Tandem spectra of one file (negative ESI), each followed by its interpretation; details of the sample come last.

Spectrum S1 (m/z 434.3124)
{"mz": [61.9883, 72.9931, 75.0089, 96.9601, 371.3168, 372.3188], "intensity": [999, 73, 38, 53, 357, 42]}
Candidate ion formulas, none certain: C22H44NO7- (score 0.72, explains 76%). By mass alone: 72.9931 C2HO3-. CE 27.5.

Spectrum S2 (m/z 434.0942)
{"mz": [59.0137, 61.9883, 71.0138, 75.0088, 85.0296, 89.0247, 93.0347, 99.0091, 101.0243, 109.0297, 113.0247, 121.0297, 123.0454, 137.0246, 145.0297, 151.0039, 152.0117, 152.0352, 191.0562, 249.0613, 371.0983, 372.1026], "intensity": [210, 999, 156, 120, 151, 63, 96, 60, 62, 69, 148, 394, 66, 82, 100, 222, 75, 97, 64, 283, 658, 69], "annotation": ["C2H3O2-", "", "C3H3O2-", "C2H3O3-", "C4H5O2-", "C3H5O3-", "C6H5O-", "C4H3O3-", "C4H5O3-", "C6H5O2-", "C5H5O3-", "C7H5O2-", "C7H7O2-", "C7H5O3-", "C9H5O2-", "", "", "C7H6NO3-", "C7H11O6-", "C9H13O8-", "", ""]}
Best ion formula, uncertain: C16H20NO13-. CE 27.5.

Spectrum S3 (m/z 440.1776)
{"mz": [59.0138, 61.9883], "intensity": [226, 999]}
Candidate ion formulas, none certain: C17H30NO12- (score 0.80, explains 100%). By mass alone: 59.0138 C2H3O2-. CE 27.5.

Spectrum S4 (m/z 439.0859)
{"mz": [78.9591, 96.9697], "intensity": [402, 999], "annotation": ["O3P-", "H2O4P-"]}
Best ion formula, uncertain: C12H24O15P-. CE 27.5.

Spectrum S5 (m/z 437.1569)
{"mz": [59.0138, 61.9883, 71.0139, 73.0295, 75.0087, 85.0296, 87.0087, 89.0245, 93.0346, 101.0246, 113.0246, 137.0244, 146.0822, 161.0457, 177.0405, 185.0816, 203.1077, 221.1183, 259.1180, 365.1821, 401.1804, 437.1606], "intensity": [347, 502, 268, 104, 53, 116, 51, 135, 45, 160, 113, 91, 83, 161, 116, 62, 120, 307, 75, 92, 57, 999], "annotation": ["C2H3O2-", "", "C3H3O2-", "C3H5O2-", "C2H3O3-", "C4H5O2-", "C3H3O3-", "C3H5O3-", "C6H5O-", "C4H5O3-", "C5H5O3-", "C7H5O3-", "", "C6H9O5-", "C6H9O6-", "C9H13O4-", "C13H15O2-", "C13H17O3-", "C12H19O6-", "C16H29O9- loss of C3HCl", "", "C19H30ClO9- (precursor)"]}
Best ion formula, uncertain: C19H30ClO9-. CE 27.5.

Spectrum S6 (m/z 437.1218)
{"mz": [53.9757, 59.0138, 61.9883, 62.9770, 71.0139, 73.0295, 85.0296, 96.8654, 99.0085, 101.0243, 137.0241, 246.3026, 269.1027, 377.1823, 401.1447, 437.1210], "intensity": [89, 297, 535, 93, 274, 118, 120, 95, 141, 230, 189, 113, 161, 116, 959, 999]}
By mass alone: 101.0243 C4H5O3-, 99.0085 C4H3O3-, 85.0296 C4H5O2-, 73.0295 C3H5O2-, 71.0139 C3H3O2-, 59.0138 C2H3O2-. CE 27.5.

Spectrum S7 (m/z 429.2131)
{"mz": [59.0138, 71.0138, 89.0245], "intensity": [999, 52, 57], "annotation": ["C2H3O2-", "C3H3O2-", "C3H5O3-"]}
Ion C21H33O9-, likely [M-H]- of C21H34O9; structure open. CE 27.5.

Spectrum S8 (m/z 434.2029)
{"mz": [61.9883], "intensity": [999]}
Candidate ion formulas, none certain: C19H32NO10- (score 0.78, explains 68%). CE 27.5.

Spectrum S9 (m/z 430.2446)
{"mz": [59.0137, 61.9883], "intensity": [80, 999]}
Candidate ion formulas, none certain: C21H36NO8- (score 0.85, explains 77%). By mass alone: 59.0137 C2H3O2-. CE 27.5.

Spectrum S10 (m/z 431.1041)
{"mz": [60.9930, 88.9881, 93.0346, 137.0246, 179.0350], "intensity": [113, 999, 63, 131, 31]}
Candidate ion formulas, none certain: C14H23O15- (score 0.79, explains 97%); C15H19N4O11- (score 0.09, explains 97%). Assuming C14H23O15-: assigned ions: 137.0246 C7H5O3-, 93.0346 C6H5O-, 88.9881 C2HO4-, 60.9930 CHO3-. CE 27.5.

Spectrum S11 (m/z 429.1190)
{"mz": [59.0138, 119.0504, 120.0537, 163.0402, 164.0436], "intensity": [65, 999, 43, 792, 39], "annotation": ["C2H3O2-", "C8H7O-", "", "C9H7O3-", ""]}
Best ion formula, uncertain: C22H21O9-. CE 27.5.

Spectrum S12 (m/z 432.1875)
{"mz": [59.0138, 61.9883, 93.0347, 151.0041, 271.0616], "intensity": [181, 999, 43, 35, 65], "annotation": ["C2H3O2-", "", "C6H5O-", "", ""]}
Best ion formula, uncertain: C19H30NO10-. CE 27.5.

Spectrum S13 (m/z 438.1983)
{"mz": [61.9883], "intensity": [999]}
Candidate ion formulas, none certain: C18H32NO11- (score 0.82, explains 100%). CE 27.5.

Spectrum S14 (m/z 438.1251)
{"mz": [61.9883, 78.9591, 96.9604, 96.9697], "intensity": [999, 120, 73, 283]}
Candidate ion formulas, none certain: C20H25ClN3O4S- (score 0.63, explains 100%). Assuming C20H25ClN3O4S-: main product ions: 96.9697 CH2ClO3-, 96.9604 HO4S-, 78.9591 CClO2-. CE 27.5.

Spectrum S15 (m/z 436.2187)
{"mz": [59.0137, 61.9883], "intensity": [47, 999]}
Candidate ion formulas, none certain: C19H34NO10- (score 0.90, explains 82%); C20H38NO5S2- (score 0.09, explains 82%). CE 27.5.
